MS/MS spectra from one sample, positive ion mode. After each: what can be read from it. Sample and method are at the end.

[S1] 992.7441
83.086 (4%)(C6H11+)  85.102 (15%)(C6H13+)
87.045 (18%)(C4H7O2+)  89.060 (100%)(C4H9O2+)
90.064 (4%)  97.102 (7%)(C7H13+)
111.117 (4%)  117.091 (10%)(C6H13O2+)
131.070 (4%)(C6H11O3+)  133.086 (49%)(C6H13O3+)
134.089 (3%)  175.099 (3%)
177.112 (17%)(C8H17O4+)  447.348 (3%)
-> [M+NH4]+ of C50H102O17; a weak lead is CCCCCCCCCCCCCCCCCCOCCOCCOCCOCCOCCOCCOCCOCCOCCOCCOCCOCCOCCOCCOCCOCCO or something close to it. It comes off at 6.2 min.
Possible structures for C50H102O17 [M+NH4]+ (probability): CCCCCCCCCCCCCCCCCCOCCOCCOCCOCCOCCOCCOCCOCCOCCOCCOCCOCCOCCOCCOCCOCCO, p=0.53; CC(C)CCCCCCCCCCCCCCCOCCOCCOCCOCCOCCOCCOCCOCCOCCOCCOCCOCCOCCOCCOCCOCCO, p=0.04; none of these, p=0.43

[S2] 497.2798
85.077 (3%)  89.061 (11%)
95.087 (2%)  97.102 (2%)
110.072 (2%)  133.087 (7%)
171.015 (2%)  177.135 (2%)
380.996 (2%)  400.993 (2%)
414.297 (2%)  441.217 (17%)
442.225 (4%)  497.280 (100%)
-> The ion is C28H43NaO4P+. This ion alone may not settle the call. It comes off at 6.5 min.

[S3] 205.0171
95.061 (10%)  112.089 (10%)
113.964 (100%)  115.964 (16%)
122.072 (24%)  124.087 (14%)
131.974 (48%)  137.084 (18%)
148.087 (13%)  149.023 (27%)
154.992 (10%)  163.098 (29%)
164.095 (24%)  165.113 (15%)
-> Likely iron adduct ion: FeC7H9N4+. It comes off at 6.2 min.

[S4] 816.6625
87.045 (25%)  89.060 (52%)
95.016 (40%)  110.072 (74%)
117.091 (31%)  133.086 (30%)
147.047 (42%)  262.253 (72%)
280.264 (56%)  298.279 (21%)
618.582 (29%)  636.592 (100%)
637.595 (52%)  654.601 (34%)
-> By mass alone: 133.086 C6H13O3+, 117.091 C6H13O2+, 110.072 C5H8N3+, 89.060 C4H9O2+, 87.045 C4H7O2+. Commonly read as 133.086 (polyethylene glycol unit), 110.072 (histidine immonium), 89.060 (polyethylene glycol unit), though other structures fit. It comes off at 6.2 min.

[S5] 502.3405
85.102 (14%)(C6H13+)  89.060 (100%)(C4H9O2+)
90.064 (5%)  97.102 (5%)(C7H13+)
107.071 (7%)(C4H11O3+)  133.086 (47%)(C6H13O3+)
151.097 (7%)(C6H15O4+)  177.112 (11%)(C8H17O4+)
195.123 (49%)(C8H19O5+)  196.126 (5%)
299.294 (4%)  405.357 (94%)(C23H49O5+ (loss of H3NO3S))
406.360 (32%)  407.361 (3%)
-> [M+NH4]+ of C23H48O8S; a weak lead is CCCCCCCCCCCCCCCOCCOCCOCCOCCOS(=O)(=O)O or something close to it. Likely class: Organic sulfuric acids and derivatives. It comes off at 6.3 min.
Possible structures for C23H48O8S [M+NH4]+ (probability): CCCCCCCCCCCCCCCOCCOCCOCCOCCOS(=O)(=O)O, p=0.65; none of these, p=0.35

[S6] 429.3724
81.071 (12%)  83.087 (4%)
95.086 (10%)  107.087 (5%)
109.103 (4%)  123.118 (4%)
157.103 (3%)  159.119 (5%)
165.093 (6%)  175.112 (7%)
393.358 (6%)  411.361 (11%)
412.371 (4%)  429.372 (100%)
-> The ion is C29H49O2+. A better scan would help confirm this. It comes off at 6.4 min.

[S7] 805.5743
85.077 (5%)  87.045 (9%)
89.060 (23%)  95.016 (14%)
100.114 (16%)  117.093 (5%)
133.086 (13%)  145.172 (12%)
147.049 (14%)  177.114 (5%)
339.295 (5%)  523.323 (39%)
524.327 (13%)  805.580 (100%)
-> By mass alone: 133.086 C6H13O3+, 89.060 C4H9O2+. Commonly read as 133.086 (polyethylene glycol unit), 89.060 (polyethylene glycol unit), though other structures fit. It comes off at 6.2 min.

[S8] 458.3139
85.102 (13%)(C6H13+)  89.060 (92%)(C4H9O2+)
90.063 (5%)  107.071 (6%)(C4H11O3+)
133.086 (31%)(C6H13O3+)  151.096 (100%)(C6H15O4+)
152.100 (7%)  299.294 (3%)
361.331 (56%)(C21H45O4+ (loss of H3NO3S))  362.334 (18%)
447.347 (3%)
-> Likely 2-[2-(2-pentadecoxyethoxy)ethoxy]ethyl hydrogen sulfate, CCCCCCCCCCCCCCCOCCOCCOCCOS(=O)(=O)O or a close isomer (C21H44O7S, [M+NH4]+). Likely class: Organic sulfuric acids and derivatives. It comes off at 6.2 min.
Possible structures for C21H44O7S [M+NH4]+ (probability): 2-[2-(2-pentadecoxyethoxy)ethoxy]ethyl hydrogen sulfate, CCCCCCCCCCCCCCCOCCOCCOCCOS(=O)(=O)O, p=0.71; none of these, p=0.29

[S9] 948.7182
83.086 (4%)(C6H11+)  85.102 (16%)(C6H13+)
87.045 (17%)(C4H7O2+)  89.060 (100%)(C4H9O2+)
90.063 (4%)  97.102 (7%)(C7H13+)
111.117 (4%)  117.091 (12%)(C6H13O2+)
131.070 (5%)(C6H11O3+)  133.086 (54%)(C6H13O3+)
134.089 (4%)  177.112 (20%)(C8H17O4+)
948.717 (3%)(precursor)
-> C48H102NO16+; most likely C48H98O16 as [M+NH4]+. No structure assigned. It comes off at 6.2 min.
Possible structures for C48H98O16 [M+NH4]+ (probability): CCCCCCCCCCCCCCCCCCOCCOCCOCCOCCOCCOCCOCCOCCOCCOCCOCCOCCOCCOCCOCCO, p=0.48; none of these, p=0.52

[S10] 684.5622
83.087 (4%)  85.102 (16%)(C6H13+)
87.045 (7%)  89.060 (100%)
97.102 (7%)(C7H13+)  117.091 (8%)(C6H13O2+)
133.086 (61%)  134.089 (4%)
177.112 (20%)  559.417 (48%)
560.421 (20%)  603.444 (8%)
604.447 (30%)  605.448 (8%)
-> C36H78NO10+; most likely C36H74O10 as [M+NH4]+. No structure assigned. It comes off at 6.3 min.
Possible structures for C36H74O10 [M+NH4]+ (probability): CCCCCCCCCCCCCCCCCCOCCOCCOCCOCCOCCOCCOCCOCCOCCO, p=0.44; none of these, p=0.56

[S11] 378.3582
85.103 (14%)  89.060 (100%)
107.072 (6%)  133.086 (29%)
151.096 (72%)(C6H15O4+)  361.332 (12%)(C21H45O4+ (loss of NH3))
-> [M+NH4]+ of C21H44O4; a weak lead is 2-[2-(2-pentadecoxyethoxy)ethoxy]ethanol, CCCCCCCCCCCCCCCOCCOCCOCCO or something close to it. It comes off at 6.2 min.
Possible structures for C21H44O4 [M+NH4]+ (probability): 2-[2-(2-pentadecoxyethoxy)ethoxy]ethanol, CCCCCCCCCCCCCCCOCCOCCOCCO, p=0.66; none of these, p=0.34

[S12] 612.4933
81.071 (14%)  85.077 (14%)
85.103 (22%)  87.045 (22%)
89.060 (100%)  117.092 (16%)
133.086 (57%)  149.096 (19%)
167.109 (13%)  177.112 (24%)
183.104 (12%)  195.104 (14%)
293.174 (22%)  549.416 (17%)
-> By mass alone: 117.092 C6H13O2+, 89.060 C4H9O2+, 87.045 C4H7O2+. Commonly read as 89.060 (polyethylene glycol unit), though other structures fit. It comes off at 6.1 min.

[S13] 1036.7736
83.086 (5%)(C6H11+)  85.102 (13%)(C6H13+)
87.045 (18%)(C4H7O2+)  89.060 (100%)(C4H9O2+)
90.064 (5%)  95.017 (3%)
97.102 (6%)(C7H13+)  111.117 (5%)(C8H15+)
117.091 (14%)(C6H13O2+)  131.071 (5%)(C6H11O3+)
133.086 (53%)(C6H13O3+)  175.099 (3%)
177.112 (15%)(C8H17O4+)  447.355 (3%)
-> C52H110NO18+; most likely C52H106O18 as [M+NH4]+. No structure assigned. It comes off at 6.3 min.
Possible structures for C52H106O18 [M+NH4]+ (probability): CCCCCCCCCCCCCCCCCCOCCOCCOCCOCCOCCOCCOCCOCCOCCOCCOCCOCCOCCOCCOCCOCCOCCO, p=0.48; none of these, p=0.52

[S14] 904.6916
83.086 (5%)(C6H11+)  85.102 (16%)(C6H13+)
87.045 (15%)(C4H7O2+)  89.060 (100%)(C4H9O2+)
90.063 (4%)  97.102 (7%)(C7H13+)
111.117 (4%)(C8H15+)  117.091 (10%)(C6H13O2+)
131.070 (4%)  133.086 (54%)(C6H13O3+)
147.047 (3%)  177.112 (17%)(C8H17O4+)
341.341 (3%)  447.347 (3%)
-> C46H98NO15+; most likely C46H94O15 as [M+NH4]+. No structure assigned. It comes off at 6.2 min.
Possible structures for C46H94O15 [M+NH4]+ (probability): CCCCCCCCCCCCCCCCCCOCCOCCOCCOCCOCCOCCOCCOCCOCCOCCOCCOCCOCCOCCO, p=0.48; none of these, p=0.52

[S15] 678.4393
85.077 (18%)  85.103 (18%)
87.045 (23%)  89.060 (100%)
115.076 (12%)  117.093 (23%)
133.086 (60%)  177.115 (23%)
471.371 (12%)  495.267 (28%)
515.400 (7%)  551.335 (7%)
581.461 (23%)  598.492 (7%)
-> By mass alone: 133.086 C6H13O3+, 89.060 C4H9O2+, 87.045 C4H7O2+. Commonly read as 133.086 (polyethylene glycol unit), 89.060 (polyethylene glycol unit), though other structures fit. It comes off at 6.4 min.

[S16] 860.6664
83.086 (5%)(C6H11+)  85.102 (17%)(C6H13+)
87.045 (13%)(C4H7O2+)  89.060 (100%)(C4H9O2+)
90.063 (4%)  97.102 (7%)(C7H13+)
111.117 (4%)  117.091 (12%)(C6H13O2+)
131.070 (4%)  133.086 (56%)(C6H13O3+)
134.089 (4%)  177.112 (19%)(C8H17O4+)
341.341 (3%)  447.347 (3%)
-> [M+NH4]+ of C44H90O14; a weak lead is CCCCCCCCCCCCCCCCCCOCCOCCOCCOCCOCCOCCOCCOCCOCCOCCOCCOCCOCCO or something close to it. It comes off at 6.3 min.
Possible structures for C44H90O14 [M+NH4]+ (probability): CCCCCCCCCCCCCCCCCCOCCOCCOCCOCCOCCOCCOCCOCCOCCOCCOCCOCCOCCO, p=0.59; none of these, p=0.41

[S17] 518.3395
89.061 (6%)  133.088 (3%)
251.022 (3%)  251.046 (47%)(C12H12O4P+)
252.050 (6%)  307.109 (62%)(C16H20O4P+)
308.112 (12%)  363.171 (100%)(C20H28O4P+)
364.175 (21%)  419.234 (40%)(C24H36O4P+ (loss of C6H13N))
420.237 (11%)  475.296 (19%)(C28H44O4P+ (loss of C2H5N))
476.301 (5%)
-> Tentative composition C30H49NO4P+. It comes off at 6.4 min.

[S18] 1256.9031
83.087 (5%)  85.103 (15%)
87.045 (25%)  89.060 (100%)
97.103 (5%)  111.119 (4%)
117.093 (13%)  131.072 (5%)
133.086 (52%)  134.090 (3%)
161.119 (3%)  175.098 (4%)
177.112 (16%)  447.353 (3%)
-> By mass alone: 89.060 C4H9O2+, 87.045 C4H7O2+. Commonly read as 89.060 (polyethylene glycol unit), though other structures fit. It comes off at 6.2 min.

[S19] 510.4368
83.087 (4%)  85.102 (15%)(C6H13+)
87.045 (6%)(C4H7O2+)  89.060 (100%)
90.064 (5%)  97.103 (6%)
107.072 (4%)  133.086 (58%)
134.091 (4%)  177.112 (17%)
283.180 (13%)  299.295 (6%)
493.409 (17%)(C27H57O7+ (loss of NH3))  494.410 (7%)
-> [M+NH4]+ of C27H56O7; a weak lead is CCCCCCCCCCCCCCCOCCOCCOCCOCCOCCOCCO or something close to it. It comes off at 6.3 min.
Possible structures for C27H56O7 [M+NH4]+ (probability): CCCCCCCCCCCCCCCOCCOCCOCCOCCOCCOCCO, p=0.51; none of these, p=0.49

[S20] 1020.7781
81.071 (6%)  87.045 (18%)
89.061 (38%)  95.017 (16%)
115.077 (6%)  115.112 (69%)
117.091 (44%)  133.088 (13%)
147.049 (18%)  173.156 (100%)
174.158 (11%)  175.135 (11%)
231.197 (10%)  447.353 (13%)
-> By mass alone: 117.091 C6H13O2+, 115.112 C7H15O+. It comes off at 6.1 min.

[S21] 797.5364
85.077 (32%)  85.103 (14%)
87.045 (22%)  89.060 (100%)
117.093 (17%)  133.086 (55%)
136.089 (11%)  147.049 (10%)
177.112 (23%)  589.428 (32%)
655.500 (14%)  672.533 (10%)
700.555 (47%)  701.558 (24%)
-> By mass alone: 133.086 C6H13O3+, 89.060 C4H9O2+, 87.045 C4H7O2+, 85.077 C4H9N2+. Commonly read as 133.086 (polyethylene glycol unit), 89.060 (polyethylene glycol unit), though other structures fit. It comes off at 6.1 min.

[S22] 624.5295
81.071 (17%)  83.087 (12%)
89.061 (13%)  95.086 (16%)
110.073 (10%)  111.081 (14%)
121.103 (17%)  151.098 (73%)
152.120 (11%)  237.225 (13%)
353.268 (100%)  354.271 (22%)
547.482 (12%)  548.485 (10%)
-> By mass alone: 111.081 C7H11O+, 95.086 C7H11+. It comes off at 6.5 min.

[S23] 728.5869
83.086 (5%)(C6H11+)  85.103 (16%)
87.045 (10%)(C4H7O2+)  89.060 (100%)
97.103 (8%)  111.117 (5%)(C8H15+)
117.093 (9%)  133.086 (58%)
134.090 (4%)  177.112 (17%)
603.444 (53%)  604.447 (25%)
605.448 (5%)  648.474 (13%)
-> [M+NH4]+ of C38H78O11; a weak lead is CCCCCCCCCCCCCCCCCCOCCOCCOCCOCCOCCOCCOCCOCCOCCOCCO or something close to it. A better scan would help confirm this. It comes off at 6.3 min.
Possible structures for C38H78O11 [M+NH4]+ (probability): CCCCCCCCCCCCCCCCCCOCCOCCOCCOCCOCCOCCOCCOCCOCCOCCO, p=0.35; none of these, p=0.65

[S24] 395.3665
81.071 (77%)(C6H9+)  83.087 (33%)
89.060 (42%)  95.086 (62%)(C7H11+)
97.102 (37%)(C7H13+)  109.102 (59%)(C8H13+)
133.102 (47%)(C10H13+)  135.119 (31%)
145.101 (61%)(C11H13+)  147.117 (72%)(C11H15+)
159.117 (59%)(C12H15+)  161.132 (53%)(C12H17+)
354.372 (39%)  395.368 (100%)(precursor)
-> C29H47+; most likely C29H50O2 as [M+H-2H2O]+. No structure assigned. It comes off at 6.4 min.

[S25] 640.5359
83.086 (5%)(C6H11+)  85.102 (19%)(C6H13+)
87.045 (10%)(C4H7O2+)  89.060 (100%)
97.102 (8%)(C7H13+)  111.117 (5%)(C8H15+)
117.091 (7%)(C6H13O2+)  133.086 (54%)
177.112 (20%)  515.392 (26%)
516.395 (11%)  559.418 (8%)
560.421 (27%)  561.425 (7%)
-> C34H74NO9+; most likely C34H70O9 as [M+NH4]+. No structure assigned. It comes off at 6.3 min.
Possible structures for C34H70O9 [M+NH4]+ (probability): CCCCCCCCCCCCCCCCCCOCCOCCOCCOCCOCCOCCOCCOCCO, p=0.29; CCCCCCCCCCCCCCCOCC(C)OCC(C)OCC(C)OCCOCCOCCOCCOCCO, p=0.07; CCCCCCCCCCCCCCCCOCC(C)OCC(C)OCCOCCOCCOCCOCCOCCO, p=0.04; none of these, p=0.60

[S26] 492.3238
251.046 (45%)(C12H12O4P+)  252.050 (7%)
307.109 (58%)(C16H20O4P+)  308.112 (13%)
363.171 (100%)(C20H28O4P+)  364.175 (26%)
419.234 (41%)(C24H36O4P+ (loss of C4H11N))  420.237 (14%)
475.297 (15%)(C28H44O4P+ (loss of NH3))  476.301 (6%)
-> [M+NH4]+ of C28H43O4P; best candidate, uncertain: bis(2,4-ditert-butylphenyl) hydrogen phosphate, CC(C)(C)c1ccc(OP(=O)(O)Oc2ccc(C(C)(C)C)cc2C(C)(C)C)c(C(C)(C)C)c1. It comes off at 6.5 min.
Possible structures for C28H43O4P [M+NH4]+ (probability): bis(2,4-ditert-butylphenyl) hydrogen phosphate, CC(C)(C)c1ccc(OP(=O)(O)Oc2ccc(C(C)(C)C)cc2C(C)(C)C)c(C(C)(C)C)c1, p=0.64; bis(2,6-ditert-butylphenyl) hydrogen phosphate, CC(C)(C)c1cccc(C(C)(C)C)c1OP(=O)(O)Oc1c(C(C)(C)C)cccc1C(C)(C)C, p=0.04; bis(3,5-ditert-butylphenyl) hydrogen phosphate, CC(C)(C)c1cc(OP(=O)(O)Oc2cc(C(C)(C)C)cc(C(C)(C)C)c2)cc(C(C)(C)C)c1, p=0.03; none of these, p=0.29

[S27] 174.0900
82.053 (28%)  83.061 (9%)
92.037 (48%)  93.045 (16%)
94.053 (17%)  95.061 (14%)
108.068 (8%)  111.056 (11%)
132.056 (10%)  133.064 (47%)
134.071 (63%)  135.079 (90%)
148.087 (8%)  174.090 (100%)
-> By mass alone: 134.071 C7H8N3+, 132.056 C7H6N3+. It comes off at 6.3 min.

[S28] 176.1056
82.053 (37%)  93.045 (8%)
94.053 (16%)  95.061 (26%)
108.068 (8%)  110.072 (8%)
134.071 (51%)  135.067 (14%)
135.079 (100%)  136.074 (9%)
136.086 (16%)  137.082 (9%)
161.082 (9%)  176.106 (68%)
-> By mass alone: 134.071 C7H8N3+, 110.072 C5H8N3+. It comes off at 6.2 min.

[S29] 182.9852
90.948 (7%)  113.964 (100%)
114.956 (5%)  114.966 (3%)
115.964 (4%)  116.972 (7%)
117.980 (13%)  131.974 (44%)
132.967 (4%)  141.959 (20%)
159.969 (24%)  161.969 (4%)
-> Reads as inorganic or metal-containing ion. It comes off at 6.1 min.

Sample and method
Sample origin: Homo sapiens
Mass spectrometer: Q Exactive
Preparation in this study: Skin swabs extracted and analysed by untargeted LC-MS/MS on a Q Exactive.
Material: skin swab
Data set: MS Person Group 2
Tags: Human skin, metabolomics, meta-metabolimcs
